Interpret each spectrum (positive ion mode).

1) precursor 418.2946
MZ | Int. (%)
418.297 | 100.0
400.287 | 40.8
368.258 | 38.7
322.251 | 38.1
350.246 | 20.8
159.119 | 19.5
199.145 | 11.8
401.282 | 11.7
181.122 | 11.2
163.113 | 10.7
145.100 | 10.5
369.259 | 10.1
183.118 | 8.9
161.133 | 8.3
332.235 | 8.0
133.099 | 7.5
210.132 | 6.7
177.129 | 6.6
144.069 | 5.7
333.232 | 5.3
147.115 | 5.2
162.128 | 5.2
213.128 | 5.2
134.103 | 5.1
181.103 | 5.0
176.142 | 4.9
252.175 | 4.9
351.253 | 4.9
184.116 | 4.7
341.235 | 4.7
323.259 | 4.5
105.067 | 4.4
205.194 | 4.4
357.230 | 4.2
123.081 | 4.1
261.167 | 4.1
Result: Ion formula C25H40NO4+; adduct and structure open. Estimated probability 0.95. Eluted at 354 s.
Annotated peaks: 123.081 C8H11O+; 145.100 C11H13+; 162.128 C11H16N+; 176.142 C12H18N+; 181.122 C11H17O2+; 183.118 C14H15+; 205.194 C15H25+; 213.128 C15H17O+; 322.251 C23H32N+ (loss of C2H8O4); 332.235 C24H30N+ (loss of CH10O4); 341.235 C22H31NO2+•; 350.246 C24H32NO+ (loss of CH8O3); 351.253 C21H35O4+ (loss of C4H5N); 357.230 C22H31NO3+•; 368.258 C24H34NO2+ (loss of CH6O2); 418.297 C25H40NO4+ (precursor)

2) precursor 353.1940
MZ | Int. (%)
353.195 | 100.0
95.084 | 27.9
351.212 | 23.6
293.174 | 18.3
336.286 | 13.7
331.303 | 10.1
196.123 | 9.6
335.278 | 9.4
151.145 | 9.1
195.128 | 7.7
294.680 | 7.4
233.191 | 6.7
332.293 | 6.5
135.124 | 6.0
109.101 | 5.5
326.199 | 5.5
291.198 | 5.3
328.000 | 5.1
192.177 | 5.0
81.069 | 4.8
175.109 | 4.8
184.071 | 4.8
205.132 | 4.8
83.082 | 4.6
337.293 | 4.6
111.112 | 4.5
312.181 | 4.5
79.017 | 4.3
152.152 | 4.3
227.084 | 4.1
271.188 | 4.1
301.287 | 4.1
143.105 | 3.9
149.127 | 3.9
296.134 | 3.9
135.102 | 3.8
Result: Ion formula C17H30NaO6+; adduct and structure open. A better scan would help confirm this. Eluted at 353 s.

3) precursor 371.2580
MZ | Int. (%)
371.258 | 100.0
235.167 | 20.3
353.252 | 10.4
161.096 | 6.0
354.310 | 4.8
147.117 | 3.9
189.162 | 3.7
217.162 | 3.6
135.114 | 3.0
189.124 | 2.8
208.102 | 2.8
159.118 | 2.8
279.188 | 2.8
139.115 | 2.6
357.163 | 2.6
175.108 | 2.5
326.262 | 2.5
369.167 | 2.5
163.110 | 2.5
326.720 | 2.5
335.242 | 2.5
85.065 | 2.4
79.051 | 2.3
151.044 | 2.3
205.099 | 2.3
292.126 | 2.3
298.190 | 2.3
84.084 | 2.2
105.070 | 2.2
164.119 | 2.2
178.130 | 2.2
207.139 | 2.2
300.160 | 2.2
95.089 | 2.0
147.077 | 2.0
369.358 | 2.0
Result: Ion formula C24H35O3+; adduct and structure open. Eluted at 356 s.

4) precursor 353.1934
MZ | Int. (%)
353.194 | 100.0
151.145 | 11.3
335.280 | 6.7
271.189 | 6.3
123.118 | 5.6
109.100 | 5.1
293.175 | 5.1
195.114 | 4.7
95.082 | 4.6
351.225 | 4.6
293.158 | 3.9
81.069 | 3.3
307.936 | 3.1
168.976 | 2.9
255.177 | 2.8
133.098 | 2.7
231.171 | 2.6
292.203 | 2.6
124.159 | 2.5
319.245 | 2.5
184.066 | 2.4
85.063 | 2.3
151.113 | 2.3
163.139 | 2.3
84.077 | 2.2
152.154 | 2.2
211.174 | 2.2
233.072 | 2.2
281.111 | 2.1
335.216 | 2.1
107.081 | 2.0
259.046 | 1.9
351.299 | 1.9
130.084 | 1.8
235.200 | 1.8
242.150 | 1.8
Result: Tentative composition C17H30NaO6+. Eluted at 352 s.

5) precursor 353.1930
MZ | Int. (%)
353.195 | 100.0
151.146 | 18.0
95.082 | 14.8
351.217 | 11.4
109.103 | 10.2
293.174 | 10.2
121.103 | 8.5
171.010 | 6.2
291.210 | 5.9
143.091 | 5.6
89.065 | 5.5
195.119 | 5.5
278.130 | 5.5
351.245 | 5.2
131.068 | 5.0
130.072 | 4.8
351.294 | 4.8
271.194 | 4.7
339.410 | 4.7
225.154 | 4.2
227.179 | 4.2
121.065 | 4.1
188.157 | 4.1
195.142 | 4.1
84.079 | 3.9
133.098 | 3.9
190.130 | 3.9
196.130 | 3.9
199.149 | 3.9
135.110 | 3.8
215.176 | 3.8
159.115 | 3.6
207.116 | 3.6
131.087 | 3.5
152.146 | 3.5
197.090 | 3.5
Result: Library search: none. Formula: undetermined. Low-mass fragments fit 121.065 C8H9O+. Eluted at 351 s.

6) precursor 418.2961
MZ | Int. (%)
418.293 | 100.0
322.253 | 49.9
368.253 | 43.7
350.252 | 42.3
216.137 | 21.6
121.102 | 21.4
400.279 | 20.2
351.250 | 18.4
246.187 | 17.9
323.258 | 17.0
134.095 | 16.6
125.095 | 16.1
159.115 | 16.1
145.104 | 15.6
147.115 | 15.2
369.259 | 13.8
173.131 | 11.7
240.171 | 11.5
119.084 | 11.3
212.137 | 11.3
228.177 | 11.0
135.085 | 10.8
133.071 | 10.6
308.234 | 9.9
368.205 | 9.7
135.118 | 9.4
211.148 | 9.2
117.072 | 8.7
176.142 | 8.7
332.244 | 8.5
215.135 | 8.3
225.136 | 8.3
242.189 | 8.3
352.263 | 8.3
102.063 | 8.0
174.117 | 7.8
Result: Tentative composition C25H40NO4+. Eluted at 353 s.

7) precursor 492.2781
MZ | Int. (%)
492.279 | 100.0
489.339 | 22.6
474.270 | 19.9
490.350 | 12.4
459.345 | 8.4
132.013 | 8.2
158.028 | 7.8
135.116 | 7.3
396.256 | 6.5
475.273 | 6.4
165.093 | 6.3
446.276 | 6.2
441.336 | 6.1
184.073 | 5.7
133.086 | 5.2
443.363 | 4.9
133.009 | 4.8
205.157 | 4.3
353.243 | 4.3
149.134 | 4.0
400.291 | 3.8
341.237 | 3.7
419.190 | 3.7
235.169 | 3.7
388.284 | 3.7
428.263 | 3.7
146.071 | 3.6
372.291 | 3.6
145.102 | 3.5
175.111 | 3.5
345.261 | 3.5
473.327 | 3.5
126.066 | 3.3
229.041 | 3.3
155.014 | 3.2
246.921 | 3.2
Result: Tentative composition C27H42NO5S+. A better scan would help confirm this. Eluted at 354 s.

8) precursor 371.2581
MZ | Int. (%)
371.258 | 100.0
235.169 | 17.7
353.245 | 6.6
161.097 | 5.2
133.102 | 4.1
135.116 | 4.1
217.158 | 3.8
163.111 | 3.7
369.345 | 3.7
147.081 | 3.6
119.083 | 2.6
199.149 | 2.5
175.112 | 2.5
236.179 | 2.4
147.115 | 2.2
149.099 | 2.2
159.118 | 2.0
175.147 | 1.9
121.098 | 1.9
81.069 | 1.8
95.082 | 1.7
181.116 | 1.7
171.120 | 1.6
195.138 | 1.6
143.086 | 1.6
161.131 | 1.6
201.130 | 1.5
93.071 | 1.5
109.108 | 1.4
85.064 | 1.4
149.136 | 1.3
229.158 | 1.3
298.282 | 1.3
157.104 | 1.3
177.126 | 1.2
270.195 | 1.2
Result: [M+H]+ of C24H34O3, probably 3-oxochola-4,6-dien-24-oate, CC(CCC(=O)O)C1CCC2C3C=CC4=CC(=O)CCC4(C)C3CCC12C. Estimated probability 0.81. Eluted at 355 s.
Candidates for C24H34O3 [M+H]+, with the chance of each: 3-oxochola-4,6-dien-24-oate, CC(CCC(=O)O)C1CCC2C3C=CC4=CC(=O)CCC4(C)C3CCC12C, p=0.81; C=CCC1CC2=CC(=O)CCC2(C)C2CCC3(C)C(CC(=O)O)CCC3C12, p=0.03; none of these, p=0.16
Annotated peaks: 81.069 C6H9+; 85.064 C5H9O+; 133.102 C10H13+; 135.116 C10H15+; 161.131 C12H17+; 163.111 C11H15O+; 175.112 C12H15O+; 175.147 C13H19+; 177.126 C12H17O+; 195.138 C12H19O2+; 217.158 C15H21O+; 229.158 C16H21O+; 235.169 C15H23O2+; 353.245 C24H33O2+ (loss of H2O); 371.258 C24H35O3+ (precursor)

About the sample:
Species: Homo sapiens
Acquired on: maXis impact HD
Study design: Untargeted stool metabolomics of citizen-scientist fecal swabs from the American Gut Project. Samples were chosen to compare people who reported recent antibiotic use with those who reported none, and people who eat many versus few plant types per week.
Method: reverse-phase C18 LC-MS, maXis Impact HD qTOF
Extract: 90% ethanol-water
Material: stool (fecal swab)
Project: American Gut Phase 1 - Metabolomics
MassIVE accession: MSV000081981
